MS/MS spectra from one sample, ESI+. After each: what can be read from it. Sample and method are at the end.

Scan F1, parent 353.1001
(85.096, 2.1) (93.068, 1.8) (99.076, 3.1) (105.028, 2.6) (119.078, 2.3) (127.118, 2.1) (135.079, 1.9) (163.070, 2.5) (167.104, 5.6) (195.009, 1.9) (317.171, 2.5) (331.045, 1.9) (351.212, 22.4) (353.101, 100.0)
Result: The ion is C18H18NaO6+. This ion alone may not settle the call. RT 222 s.

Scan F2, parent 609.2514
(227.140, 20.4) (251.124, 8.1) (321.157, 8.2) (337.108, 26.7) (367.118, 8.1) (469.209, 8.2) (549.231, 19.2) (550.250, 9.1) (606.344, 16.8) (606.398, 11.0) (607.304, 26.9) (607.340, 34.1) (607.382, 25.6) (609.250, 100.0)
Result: Ion formula probably C28H42NaO13+. This scan alone may not settle the call. RT 223 s.
Peaks: 609.250 precursor; 469.209 C23H33O10+; 251.124 C12H20NaO4+

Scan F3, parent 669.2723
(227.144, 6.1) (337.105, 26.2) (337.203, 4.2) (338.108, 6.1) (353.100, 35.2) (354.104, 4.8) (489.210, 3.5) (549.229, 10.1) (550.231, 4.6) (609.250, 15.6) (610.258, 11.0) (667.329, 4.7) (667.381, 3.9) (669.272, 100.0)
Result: Neutral losses: C2H4O2 to 609.250. Ranked ion formulas (unconfirmed): C39H41O10+ (score 0.09, explains 80%). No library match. RT 224 s.

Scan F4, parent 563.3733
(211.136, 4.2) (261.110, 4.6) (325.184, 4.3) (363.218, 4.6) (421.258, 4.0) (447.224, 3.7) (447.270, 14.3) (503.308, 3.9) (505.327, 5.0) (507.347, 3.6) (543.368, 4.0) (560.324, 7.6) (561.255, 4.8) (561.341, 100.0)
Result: Ion formula probably C27H56NaO10+. This ion alone may not settle the call. RT 226 s.

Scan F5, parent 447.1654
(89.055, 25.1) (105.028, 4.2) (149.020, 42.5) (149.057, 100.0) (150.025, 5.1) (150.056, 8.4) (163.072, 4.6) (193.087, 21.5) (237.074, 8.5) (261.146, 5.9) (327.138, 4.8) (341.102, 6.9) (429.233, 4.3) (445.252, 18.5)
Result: C23H27O9+; most likely C23H26O9 as [M+H]+. No structure assigned. Likely class: Benzene and substituted derivatives. This scan alone may not settle the call. RT 220 s.
Candidates for C23H26O9 [M+H]+, with the chance of each: O=C(OCCOCCOC(=O)c1ccccc1C(=O)OCCOCCO)c1ccccc1 (in silico) 0.12; not listed 0.88
Peaks: 341.102 C19H17O6+; 261.146 C16H21O3+; 237.074 C12H13O5+; 193.087 C11H13O3+; 149.057 C9H9O2+

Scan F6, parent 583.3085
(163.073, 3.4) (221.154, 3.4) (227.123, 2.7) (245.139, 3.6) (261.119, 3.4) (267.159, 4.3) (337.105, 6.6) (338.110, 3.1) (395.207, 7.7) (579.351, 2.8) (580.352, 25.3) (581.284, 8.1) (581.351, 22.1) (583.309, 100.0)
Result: Ion formula probably C28H48NaO11+. This ion alone may not settle the call. RT 230 s.

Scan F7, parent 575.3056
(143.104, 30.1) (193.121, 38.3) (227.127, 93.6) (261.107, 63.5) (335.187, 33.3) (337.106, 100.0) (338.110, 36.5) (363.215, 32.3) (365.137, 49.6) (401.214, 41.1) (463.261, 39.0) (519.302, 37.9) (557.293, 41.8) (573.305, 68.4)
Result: The ion is C28H47O12+. This scan alone may not settle the call. RT 228 s.

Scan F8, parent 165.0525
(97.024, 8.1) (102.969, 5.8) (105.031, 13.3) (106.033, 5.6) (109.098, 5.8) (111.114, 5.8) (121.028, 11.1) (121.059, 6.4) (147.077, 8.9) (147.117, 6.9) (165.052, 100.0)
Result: Ion formula probably C7H10NaO3+. This scan alone may not settle the call. RT 221 s.

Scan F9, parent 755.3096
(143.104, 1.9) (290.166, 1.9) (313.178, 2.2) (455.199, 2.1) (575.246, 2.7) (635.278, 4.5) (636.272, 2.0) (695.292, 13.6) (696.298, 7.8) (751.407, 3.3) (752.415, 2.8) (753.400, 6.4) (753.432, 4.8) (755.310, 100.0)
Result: Ion formula probably C34H52NaO17+. This scan alone may not settle the call. RT 230 s.
Peaks: 755.310 precursor; 575.246 C28H40NaO11+; 455.199 C24H32NaO7+

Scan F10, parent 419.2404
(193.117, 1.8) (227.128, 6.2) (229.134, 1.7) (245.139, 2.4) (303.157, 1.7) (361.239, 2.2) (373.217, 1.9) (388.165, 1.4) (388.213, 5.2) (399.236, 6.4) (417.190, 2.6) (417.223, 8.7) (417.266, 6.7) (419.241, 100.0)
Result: Ion formula probably C22H36NaO6+. The call may need more than this one scan. RT 227 s.

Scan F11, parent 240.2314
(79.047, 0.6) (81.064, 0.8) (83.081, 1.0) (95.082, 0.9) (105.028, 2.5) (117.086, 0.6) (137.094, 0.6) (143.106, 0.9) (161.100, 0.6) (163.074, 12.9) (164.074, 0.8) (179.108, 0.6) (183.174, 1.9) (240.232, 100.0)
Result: The ion is C15H30NO+. May be an in-source fragment. RT 220 s.

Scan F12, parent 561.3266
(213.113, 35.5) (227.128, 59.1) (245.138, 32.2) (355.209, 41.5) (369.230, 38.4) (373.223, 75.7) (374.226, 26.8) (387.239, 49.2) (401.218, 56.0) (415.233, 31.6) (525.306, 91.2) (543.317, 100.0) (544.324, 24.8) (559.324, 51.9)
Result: Ion formula probably C28H49O11+. RT 230 s.
Peaks: 543.317 C28H47O10+ loss of H2O; 525.306 C28H45O9+ loss of 2 H2O; 415.233 C21H35O8+; 401.218 C20H33O8+; 387.239 C20H35O7+; 373.223 C19H33O7+; 355.209 C19H31O6+; 245.138 C12H21O5+; 227.128 C12H19O4+; 213.113 C11H17O4+

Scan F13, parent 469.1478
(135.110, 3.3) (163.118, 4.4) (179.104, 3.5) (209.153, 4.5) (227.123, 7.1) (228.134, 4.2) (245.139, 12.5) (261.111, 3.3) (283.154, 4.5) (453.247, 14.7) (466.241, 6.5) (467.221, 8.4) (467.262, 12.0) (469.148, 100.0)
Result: Ion formula probably C23H26NaO9+. This ion alone may not settle the call. RT 221 s.

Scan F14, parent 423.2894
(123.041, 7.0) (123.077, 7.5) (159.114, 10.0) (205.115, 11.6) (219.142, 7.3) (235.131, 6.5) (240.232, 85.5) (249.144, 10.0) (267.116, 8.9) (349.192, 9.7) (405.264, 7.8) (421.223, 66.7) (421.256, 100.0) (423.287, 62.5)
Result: The ion is C20H43N2O5S+. This scan alone may not settle the call. RT 218 s.

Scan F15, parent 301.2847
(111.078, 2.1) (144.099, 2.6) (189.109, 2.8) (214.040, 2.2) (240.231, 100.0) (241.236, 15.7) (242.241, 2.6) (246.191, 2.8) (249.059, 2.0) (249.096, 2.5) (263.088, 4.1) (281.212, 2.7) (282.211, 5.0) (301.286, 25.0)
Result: C17H37N2O2+; most likely C17H36N2O2 as [M+H]+. No structure assigned. This scan alone may not settle the call. RT 229 s.
Candidates for C17H36N2O2 [M+H]+, with the chance of each: lauramidopropyl dimethylamine oxide, CCCCCCCCCCCC(=O)NCCC[N+](C)(C)[O-] 0.45; not listed 0.55
Peaks: 301.286 precursor; 240.231 C15H30NO+ loss of C2H7NO

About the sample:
Source: Homo sapiens
Acquired on: maXis
Sample metadata: clinical group: healthy; material: skin
Dataset: DrugMetabolism
